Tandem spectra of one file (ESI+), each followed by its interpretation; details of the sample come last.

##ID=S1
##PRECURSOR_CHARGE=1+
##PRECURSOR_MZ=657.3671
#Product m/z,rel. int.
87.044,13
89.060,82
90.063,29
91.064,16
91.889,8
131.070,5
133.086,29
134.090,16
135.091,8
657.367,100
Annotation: [M+Na]+ of C28H58O15, probably HO-PEG14-OH, OCCOCCOCCOCCOCCOCCOCCOCCOCCOCCOCCOCCOCCOCCO. Another ion of the same compound would help confirm this. Observed at 2.8 min.
Peak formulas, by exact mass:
- m/z 657.367 C28H58NaO15+ precursor
- m/z 133.086 C6H13O3+ (piece *CCOCCOCCO)
- m/z 131.070 C6H11O3+
- m/z 89.060 C4H9O2+ (piece *CCOCCO)
- m/z 87.044 C4H7O2+

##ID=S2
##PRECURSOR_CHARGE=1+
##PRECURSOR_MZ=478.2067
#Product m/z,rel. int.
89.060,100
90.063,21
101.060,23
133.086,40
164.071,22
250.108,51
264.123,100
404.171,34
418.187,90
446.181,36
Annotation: Losses from the precursor: CH4O to 446.181, C2H4O2 to 418.187. Small ions: 133.086 C6H13O3+, 101.060 C5H9O2+, 89.060 C4H9O2+. Often a marker: 133.086 (polyethylene glycol unit), 89.060 (polyethylene glycol unit); isomers are possible. Formula candidates: C24H32NO9+ (score 0.17, explains 74%). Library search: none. Observed at 2.8 min.

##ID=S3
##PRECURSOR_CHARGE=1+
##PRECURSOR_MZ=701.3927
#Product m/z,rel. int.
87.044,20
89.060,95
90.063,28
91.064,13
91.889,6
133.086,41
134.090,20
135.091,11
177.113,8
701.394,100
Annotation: [M+Na]+ of C30H62O16, probably HO-PEG15-OH, OCCOCCOCCOCCOCCOCCOCCOCCOCCOCCOCCOCCOCCOCCOCCO. Likely class: Organooxygen compounds. Another ion of the same compound would help confirm this. Observed at 2.9 min.
Peak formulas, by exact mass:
- m/z 701.394 C30H62NaO16+ precursor
- m/z 177.113 C8H17O4+ (piece *CCOCCOCCOCCO)
- m/z 133.086 C6H13O3+ (piece *CCOCCOCCO)
- m/z 89.060 C4H9O2+ (piece *CCOCCO)
- m/z 87.044 C4H7O2+

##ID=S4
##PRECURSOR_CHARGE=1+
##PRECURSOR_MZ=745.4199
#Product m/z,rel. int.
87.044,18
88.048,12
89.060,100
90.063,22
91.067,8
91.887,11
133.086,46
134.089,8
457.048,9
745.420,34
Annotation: [M+Na]+ of C32H66O17, probably HO-PEG16-OH, OCCOCCOCCOCCOCCOCCOCCOCCOCCOCCOCCOCCOCCOCCOCCOCCO. Another ion of the same compound would help confirm this. Observed at 3.0 min.
Peak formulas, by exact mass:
- m/z 745.420 C32H66NaO17+ precursor
- m/z 133.086 C6H13O3+ (piece *CCOCCOCCO)
- m/z 89.060 C4H9O2+ (piece *CCOCCO)
- m/z 87.044 C4H7O2+

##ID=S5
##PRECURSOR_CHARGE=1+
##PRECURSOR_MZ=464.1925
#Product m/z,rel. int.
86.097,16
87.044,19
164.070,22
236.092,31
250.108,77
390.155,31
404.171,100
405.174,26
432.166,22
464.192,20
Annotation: Likely formula C23H29NO9 ([M+H]+, ion C23H30NO9+). Observed at 2.6 min.
Peak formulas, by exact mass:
- m/z 464.192 C23H30NO9+ precursor
- m/z 432.166 C22H26NO8+ loss of CH4O
- m/z 404.171 C21H26NO7+ loss of C2H4O2
- m/z 390.155 C20H24NO7+ loss of C3H6O2
- m/z 250.108 C13H16NO4+
- m/z 236.092 C12H14NO4+
- m/z 164.070 C9H10NO2+
- m/z 87.044 C4H7O2+
- m/z 86.097 C5H12N+

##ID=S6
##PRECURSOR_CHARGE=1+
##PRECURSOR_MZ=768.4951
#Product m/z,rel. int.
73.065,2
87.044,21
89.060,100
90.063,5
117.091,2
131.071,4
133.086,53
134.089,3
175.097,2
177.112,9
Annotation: Likely formula C34H70O17 ([M+NH4]+, ion C34H74NO17+). Observed at 3.0 min.
Peak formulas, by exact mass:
- m/z 177.112 C8H17O4+
- m/z 133.086 C6H13O3+
- m/z 131.071 C6H11O3+
- m/z 89.060 C4H9O2+
- m/z 87.044 C4H7O2+
Possible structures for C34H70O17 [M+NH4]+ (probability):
- CCOCCOCCOCCOCCOCCOCCOCCOCCOCCOCCOCCOCCOCCOCCOCCOCCO (in silico) (0.14)
- not listed (0.86)

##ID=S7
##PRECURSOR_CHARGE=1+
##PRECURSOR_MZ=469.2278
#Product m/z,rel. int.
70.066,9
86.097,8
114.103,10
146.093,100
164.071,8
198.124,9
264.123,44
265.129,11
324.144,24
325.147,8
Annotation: Small ions: 146.093 C5H12N3O2+, 114.103 C5H12N3+, 86.097 C5H12N+, 70.066 C4H8N+. Formula: undetermined. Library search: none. Observed at 2.5 min.

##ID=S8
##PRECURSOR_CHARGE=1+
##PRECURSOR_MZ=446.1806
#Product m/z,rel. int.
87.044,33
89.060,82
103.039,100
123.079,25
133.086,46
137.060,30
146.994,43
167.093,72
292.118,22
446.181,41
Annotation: Tentative composition C23H28NO8+. Another ion of the same compound would help confirm this. Observed at 2.6 min.
Peak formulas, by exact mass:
- m/z 446.181 C23H28NO8+ precursor
- m/z 292.118 C15H18NO5+ loss of C8H10O3
- m/z 146.994 C4H3O6+
- m/z 137.060 C8H9O2+
- m/z 133.086 C6H13O3+
- m/z 103.039 C4H7O3+
- m/z 89.060 C4H9O2+
- m/z 87.044 C4H7O2+

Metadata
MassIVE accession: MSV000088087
